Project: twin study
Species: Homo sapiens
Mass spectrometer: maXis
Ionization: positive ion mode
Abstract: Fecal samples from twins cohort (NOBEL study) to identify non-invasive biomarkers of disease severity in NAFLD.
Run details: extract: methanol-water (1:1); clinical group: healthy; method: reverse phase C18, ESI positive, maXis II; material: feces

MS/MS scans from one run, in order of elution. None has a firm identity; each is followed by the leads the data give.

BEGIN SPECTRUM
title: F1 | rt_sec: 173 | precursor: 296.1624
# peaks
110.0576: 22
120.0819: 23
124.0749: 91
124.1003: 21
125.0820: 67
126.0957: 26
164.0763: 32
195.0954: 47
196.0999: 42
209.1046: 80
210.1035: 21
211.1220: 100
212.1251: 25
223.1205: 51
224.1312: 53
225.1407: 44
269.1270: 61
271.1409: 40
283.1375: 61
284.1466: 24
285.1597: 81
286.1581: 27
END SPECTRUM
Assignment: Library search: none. No confident formula.

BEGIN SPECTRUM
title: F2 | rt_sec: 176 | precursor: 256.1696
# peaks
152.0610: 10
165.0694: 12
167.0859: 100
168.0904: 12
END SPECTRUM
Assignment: Ion formula probably C17H22NO+. This scan alone may not settle the call.

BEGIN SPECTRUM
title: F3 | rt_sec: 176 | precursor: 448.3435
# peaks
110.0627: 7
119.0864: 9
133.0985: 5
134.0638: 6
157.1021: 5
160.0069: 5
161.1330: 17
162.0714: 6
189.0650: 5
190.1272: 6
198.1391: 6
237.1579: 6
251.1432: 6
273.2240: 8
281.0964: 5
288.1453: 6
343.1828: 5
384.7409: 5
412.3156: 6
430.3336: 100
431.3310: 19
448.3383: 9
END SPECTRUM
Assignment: Ion formula C27H46NO4+; adduct and structure open. This scan alone may not settle the call.

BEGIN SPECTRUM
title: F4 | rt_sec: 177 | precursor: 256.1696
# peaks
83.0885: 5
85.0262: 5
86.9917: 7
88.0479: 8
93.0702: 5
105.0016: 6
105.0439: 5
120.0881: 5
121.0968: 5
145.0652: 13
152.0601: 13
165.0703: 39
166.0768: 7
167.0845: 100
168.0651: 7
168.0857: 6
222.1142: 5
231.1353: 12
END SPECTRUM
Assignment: Ion formula probably C17H22NO+. This scan alone may not settle the call.
Peaks:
93.0702: C7H9+ loss of C10H13NO
167.0845: C13H11+ loss of C4H11NO

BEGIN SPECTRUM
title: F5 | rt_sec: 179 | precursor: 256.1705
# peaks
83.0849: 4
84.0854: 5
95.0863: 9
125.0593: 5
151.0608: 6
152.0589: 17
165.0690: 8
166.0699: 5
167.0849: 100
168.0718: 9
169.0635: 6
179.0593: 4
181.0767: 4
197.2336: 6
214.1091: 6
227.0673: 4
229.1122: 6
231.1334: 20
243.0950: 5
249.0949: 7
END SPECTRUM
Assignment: Ion formula probably C17H22NO+.
Peaks:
83.0849: C6H11+ loss of C11H11NO
167.0849: C13H11+ loss of C4H11NO
169.0635: C12H9O+ loss of C5H13N

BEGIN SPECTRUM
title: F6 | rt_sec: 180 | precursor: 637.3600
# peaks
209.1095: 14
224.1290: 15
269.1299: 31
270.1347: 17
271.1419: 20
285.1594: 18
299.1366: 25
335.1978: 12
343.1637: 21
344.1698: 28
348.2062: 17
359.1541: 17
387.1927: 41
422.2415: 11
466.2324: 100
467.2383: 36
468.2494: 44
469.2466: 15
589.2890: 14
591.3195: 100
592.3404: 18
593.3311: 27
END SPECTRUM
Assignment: Ion formula probably C35H49N4O7+. This scan alone may not settle the call.
Peaks:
224.1290: C15H16N2+•
269.1299: C21H17+
270.1347: C16H18N2O2+•
271.1419: C16H19N2O2+
285.1594: C17H21N2O2+
299.1366: C17H19N2O3+
335.1978: C23H27O2+
343.1637: C19H23N2O4+
344.1698: C16H26NO7+
348.2062: C22H26N3O+
359.1541: C14H23N4O7+
387.1927: C26H27O3+
422.2415: C25H32N3O3+
466.2324: C26H32N3O5+ loss of C9H17NO2
468.2494: C26H34N3O5+ loss of C9H15NO2
593.3311: C33H45N4O6+ loss of C2H4O

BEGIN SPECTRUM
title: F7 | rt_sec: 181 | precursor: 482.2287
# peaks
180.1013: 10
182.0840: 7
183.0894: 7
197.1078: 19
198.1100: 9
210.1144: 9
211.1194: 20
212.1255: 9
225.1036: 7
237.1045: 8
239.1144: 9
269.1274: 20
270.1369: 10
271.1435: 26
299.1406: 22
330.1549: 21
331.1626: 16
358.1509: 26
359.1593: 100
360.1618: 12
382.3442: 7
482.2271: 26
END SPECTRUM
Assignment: Ion C26H32N3O6+, likely [M+H]+ of C26H31N3O6; structure open. This scan alone may not settle the call.
Peaks:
180.1013: C10H14NO2+
211.1194: C11H17NO3+•
269.1274: C16H17N2O2+
271.1435: C16H19N2O2+
299.1406: C22H19O+ loss of C4H13N3O5
330.1549: C18H22N2O4+•
331.1626: C18H23N2O4+ loss of C8H9NO2
358.1509: C19H22N2O5+•
359.1593: C19H23N2O5+ loss of C7H9NO
482.2271: C26H32N3O6+ (precursor)

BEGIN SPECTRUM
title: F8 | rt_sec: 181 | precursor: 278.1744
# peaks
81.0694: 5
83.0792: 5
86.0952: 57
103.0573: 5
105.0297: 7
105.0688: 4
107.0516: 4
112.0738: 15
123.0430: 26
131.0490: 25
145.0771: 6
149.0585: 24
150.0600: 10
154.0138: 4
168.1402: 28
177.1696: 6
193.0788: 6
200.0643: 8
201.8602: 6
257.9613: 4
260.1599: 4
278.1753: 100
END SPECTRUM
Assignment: Ion C16H24NO3+, likely [M+H]+ of C16H23NO3; structure open. This scan alone may not settle the call.
Peaks:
81.0694: C6H9+ loss of C10H15NO3
86.0952: C5H12N+ loss of C11H12O3
105.0688: C8H9+ loss of C8H15NO3
123.0430: C7H7O2+ loss of C9H17NO
131.0490: C9H7O+ loss of C7H17NO2
149.0585: C9H9O2+ loss of C7H15NO
278.1753: C16H24NO3+ (precursor)

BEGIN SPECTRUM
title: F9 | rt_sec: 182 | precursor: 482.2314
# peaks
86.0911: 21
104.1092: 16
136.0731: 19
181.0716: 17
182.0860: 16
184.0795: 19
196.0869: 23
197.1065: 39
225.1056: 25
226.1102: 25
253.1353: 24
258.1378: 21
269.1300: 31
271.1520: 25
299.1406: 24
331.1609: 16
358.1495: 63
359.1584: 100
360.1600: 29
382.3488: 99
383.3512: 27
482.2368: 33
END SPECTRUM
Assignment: Ion formula probably C26H32N3O6+. This scan alone may not settle the call.
Peaks:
181.0716: C9H11NO3+•
184.0795: C5H14NO6+
197.1065: C13H13N2+
225.1056: C7H17N2O6+
226.1102: C14H14N2O+•
258.1378: C20H18+•
269.1300: C21H17+
271.1520: C14H23O5+
299.1406: C22H19O+ loss of C4H13N3O5
358.1495: C19H22N2O5+•
359.1584: C19H23N2O5+ loss of C7H9NO

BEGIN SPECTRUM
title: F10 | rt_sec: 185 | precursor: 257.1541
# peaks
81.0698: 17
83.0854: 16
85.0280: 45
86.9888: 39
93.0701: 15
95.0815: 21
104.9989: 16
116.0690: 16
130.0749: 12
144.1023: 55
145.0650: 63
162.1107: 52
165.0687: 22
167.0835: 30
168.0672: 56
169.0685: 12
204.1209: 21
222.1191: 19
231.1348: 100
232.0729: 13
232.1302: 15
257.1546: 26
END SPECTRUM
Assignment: Ion formula probably C17H21O2+. This scan alone may not settle the call. Much of the strong signal is not assigned to this ion.

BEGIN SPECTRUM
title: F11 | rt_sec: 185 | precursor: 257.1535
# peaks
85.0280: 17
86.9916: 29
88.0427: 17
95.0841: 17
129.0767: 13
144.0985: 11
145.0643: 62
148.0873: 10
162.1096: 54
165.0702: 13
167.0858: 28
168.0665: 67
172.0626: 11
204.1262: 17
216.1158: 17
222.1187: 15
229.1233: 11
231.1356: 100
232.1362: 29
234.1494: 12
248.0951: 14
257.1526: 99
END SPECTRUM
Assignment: Ion C17H21O2+, likely [M+H]+ of C17H20O2; structure open.

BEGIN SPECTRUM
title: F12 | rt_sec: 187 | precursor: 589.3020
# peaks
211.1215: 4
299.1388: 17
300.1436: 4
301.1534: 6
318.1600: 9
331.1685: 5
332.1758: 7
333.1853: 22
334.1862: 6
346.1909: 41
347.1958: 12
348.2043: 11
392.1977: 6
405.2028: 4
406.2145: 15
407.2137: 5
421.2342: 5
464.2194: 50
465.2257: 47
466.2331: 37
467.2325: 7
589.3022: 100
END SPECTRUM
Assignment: Ion C33H41N4O6+, likely [M+H]+ of C33H40N4O6; structure open.
Possible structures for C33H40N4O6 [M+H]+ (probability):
CC=C1C(=CC2=NC(=Cc3[nH]c(CC4NC(=O)C(CC)=C4C)c(C)c3CCC(=O)O)C(CCC(=O)O)=C2C)NC(=O)C1C (in silico): 13%
something else: 87%
Peaks:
211.1215: C14H15N2+
299.1388: C17H19N2O3+
301.1534: C17H21N2O3+
331.1685: C23H23O2+
348.2043: C22H26N3O+
392.1977: C28H26NO+ loss of C5H15N3O5
405.2028: C26H29O4+ loss of C7H12N4O2
406.2145: C29H28NO+ loss of C4H13N3O5
407.2137: C21H31N2O6+ loss of C12H10N2
464.2194: C31H30NO3+ loss of C2H11N3O3
465.2257: C28H33O6+ loss of C5H8N4
589.3022: C33H41N4O6+ (precursor)

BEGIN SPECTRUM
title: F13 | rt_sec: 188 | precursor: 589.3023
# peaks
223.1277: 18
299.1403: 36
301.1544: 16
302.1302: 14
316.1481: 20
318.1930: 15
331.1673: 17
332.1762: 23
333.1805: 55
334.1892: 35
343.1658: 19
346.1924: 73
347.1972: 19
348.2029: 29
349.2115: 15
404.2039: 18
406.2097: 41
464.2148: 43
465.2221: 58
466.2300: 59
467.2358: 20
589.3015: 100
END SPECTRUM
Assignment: Ion formula probably C33H41N4O6+.
Possible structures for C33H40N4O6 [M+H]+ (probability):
C=CC1=C(C)C(CC2=NC(=Cc3[nH]c(CC4NC(=O)C(C)=C4CC)c(C)c3CCC(=O)O)C(CCC(=O)O)=C2C)NC1=O: 19%
CCC1=C(C)C(=Cc2[nH]c(Cc3[nH]c(C=C4NC(=O)C(C)=C4CC)c(C)c3CCC(=O)O)c(CCC(=O)O)c2C)NC1=O: 5%
CCC1=C(C)C(Cc2[nH]c(Cc3[nH]c(CC4=NC(=O)C(C)=C4CC)c(C)c3CCC(=O)O)c(CCC(=O)O)c2C)=NC1=O: 3%
something else: 73%
Peaks:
223.1277: C8H19N2O5+
299.1403: C22H19O+
301.1544: C17H21N2O3+
302.1302: C21H18O2+•
316.1481: C13H22N3O6+
318.1930: C21H24N3+
331.1673: C23H23O2+
332.1762: C23H24O2+•
333.1805: C18H25N2O4+
334.1892: C21H24N3O+
346.1924: C24H26O2+•
349.2115: C19H29N2O4+
404.2039: C22H30NO6+ loss of C11H11N3
406.2097: C24H28N3O3+ loss of C9H13NO3
464.2148: C26H30N3O5+ loss of C7H11NO
465.2221: C28H33O6+ loss of C5H8N4
466.2300: C26H32N3O5+ loss of C7H9NO
589.3015: C33H41N4O6+ (precursor)

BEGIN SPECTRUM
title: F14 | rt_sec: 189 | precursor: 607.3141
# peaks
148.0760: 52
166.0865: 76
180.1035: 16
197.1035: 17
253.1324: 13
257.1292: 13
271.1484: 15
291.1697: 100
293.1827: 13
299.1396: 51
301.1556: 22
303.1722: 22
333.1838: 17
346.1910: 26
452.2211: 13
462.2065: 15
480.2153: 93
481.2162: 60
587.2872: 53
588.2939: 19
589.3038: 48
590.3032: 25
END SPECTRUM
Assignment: Ion C33H43N4O7+, likely [M+H]+ of C33H42N4O7; structure open. This scan alone may not settle the call.
Peaks:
197.1035: C10H15NO3+•
253.1324: C16H17N2O+
271.1484: C9H23N2O7+
291.1697: C16H23N2O3+
293.1827: C16H25N2O3+
303.1722: C22H23O+
333.1838: C23H25O2+
452.2211: C30H30NO3+ loss of C3H13N3O4
462.2065: C31H28NO3+ loss of C2H15N3O4
480.2153: C31H30NO4+ loss of C2H13N3O3
481.2162: C28H33O7+ loss of C5H10N4
588.2939: C33H40N4O6+•
590.3032: C33H42N4O6+•

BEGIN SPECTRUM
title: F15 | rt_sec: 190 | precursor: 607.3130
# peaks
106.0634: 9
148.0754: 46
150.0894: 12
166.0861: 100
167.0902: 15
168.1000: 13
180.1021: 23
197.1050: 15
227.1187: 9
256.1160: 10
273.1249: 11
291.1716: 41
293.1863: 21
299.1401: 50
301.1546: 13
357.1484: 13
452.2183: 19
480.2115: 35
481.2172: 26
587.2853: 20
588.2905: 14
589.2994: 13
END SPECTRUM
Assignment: Ion C33H43N4O7+, likely [M+H]+ of C33H42N4O7; structure open. Class: Tetrapyrroles and derivatives. This scan alone may not settle the call.
Peaks:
148.0754: C9H10NO+
150.0894: C7H10N4+•
166.0861: C9H12NO2+
168.1000: C9H14NO2+
197.1050: C13H13N2+
256.1160: C12H18NO5+
273.1249: C20H17O+
291.1716: C21H23O+
293.1863: C19H23N3+•
301.1546: C17H21N2O3+
357.1484: C24H21O3+
481.2172: C28H33O7+ loss of C5H10N4
588.2905: C33H40N4O6+•
589.2994: C33H41N4O6+ loss of H2O

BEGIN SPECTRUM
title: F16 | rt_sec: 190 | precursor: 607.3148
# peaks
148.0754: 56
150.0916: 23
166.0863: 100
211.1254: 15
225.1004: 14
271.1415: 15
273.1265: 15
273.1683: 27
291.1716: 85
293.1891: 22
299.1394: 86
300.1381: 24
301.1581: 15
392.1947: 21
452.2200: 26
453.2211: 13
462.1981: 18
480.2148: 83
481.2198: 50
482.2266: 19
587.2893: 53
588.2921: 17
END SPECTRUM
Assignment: Ion C33H43N4O7+, likely [M+H]+ of C33H42N4O7; structure open. This scan alone may not settle the call.
Peaks:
148.0754: C9H10NO+
166.0863: C9H12NO2+
225.1004: C14H13N2O+
271.1415: C16H19N2O2+
273.1265: C20H17O+
291.1716: C21H23O+
293.1891: C21H25O+
300.1381: C21H18NO+
301.1581: C22H21O+
392.1947: C23H26N3O3+
452.2200: C30H30NO3+ loss of C3H13N3O4
453.2211: C25H31N3O5+•
462.1981: C26H28N3O5+ loss of C7H15NO2
480.2148: C31H30NO4+ loss of C2H13N3O3
481.2198: C28H33O7+ loss of C5H10N4
482.2266: C26H32N3O6+ loss of C7H11NO

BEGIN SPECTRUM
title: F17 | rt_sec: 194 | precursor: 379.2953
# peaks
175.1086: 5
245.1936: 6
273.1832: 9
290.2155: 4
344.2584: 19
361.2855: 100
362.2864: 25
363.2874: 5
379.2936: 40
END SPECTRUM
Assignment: Ion formula probably C22H39N2O3+. This scan alone may not settle the call.

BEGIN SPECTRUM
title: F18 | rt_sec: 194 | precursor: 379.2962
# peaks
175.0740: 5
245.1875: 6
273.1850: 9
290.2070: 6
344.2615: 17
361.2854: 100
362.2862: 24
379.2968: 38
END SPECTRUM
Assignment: Ion formula probably C22H39N2O3+. This scan alone may not settle the call.

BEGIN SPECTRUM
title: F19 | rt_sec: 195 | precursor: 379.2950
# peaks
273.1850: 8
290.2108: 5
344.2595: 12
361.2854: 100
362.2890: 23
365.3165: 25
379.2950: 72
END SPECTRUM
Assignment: Ion formula probably C22H39N2O3+. This scan alone may not settle the call.

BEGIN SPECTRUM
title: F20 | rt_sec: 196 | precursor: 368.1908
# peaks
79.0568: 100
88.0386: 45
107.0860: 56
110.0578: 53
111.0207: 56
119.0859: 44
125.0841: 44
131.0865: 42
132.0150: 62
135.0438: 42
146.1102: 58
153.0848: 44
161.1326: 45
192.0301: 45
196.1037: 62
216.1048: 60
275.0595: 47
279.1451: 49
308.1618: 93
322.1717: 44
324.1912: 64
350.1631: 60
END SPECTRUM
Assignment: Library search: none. No confident formula. Fragments with one fitting formula: 161.1326 C12H17+, 88.0386 C3H6NO2+.

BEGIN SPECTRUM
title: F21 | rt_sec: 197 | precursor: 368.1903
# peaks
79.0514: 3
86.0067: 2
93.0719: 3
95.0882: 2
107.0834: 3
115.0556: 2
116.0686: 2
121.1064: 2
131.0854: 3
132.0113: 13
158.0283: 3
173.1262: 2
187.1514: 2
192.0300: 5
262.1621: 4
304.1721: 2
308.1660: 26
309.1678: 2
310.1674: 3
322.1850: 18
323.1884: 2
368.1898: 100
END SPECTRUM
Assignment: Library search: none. No confident formula. Losses from the precursor: CH2O2 to 322.1850. Fragments with one fitting formula: 131.0854 C10H11+.

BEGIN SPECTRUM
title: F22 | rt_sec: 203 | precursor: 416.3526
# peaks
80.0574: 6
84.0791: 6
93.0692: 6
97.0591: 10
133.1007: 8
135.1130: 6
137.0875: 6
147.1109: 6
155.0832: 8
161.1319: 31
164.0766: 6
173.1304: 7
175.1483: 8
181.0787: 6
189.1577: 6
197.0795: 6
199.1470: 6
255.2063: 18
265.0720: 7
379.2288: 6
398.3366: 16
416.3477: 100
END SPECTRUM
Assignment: [M+H]+ of C27H45NO2; best candidate, uncertain: Tomatidine, CC1CCC2(NC1)OC1CC3C4CCC5CC(O)CCC5(C)C4CCC3(C)C1C2C.
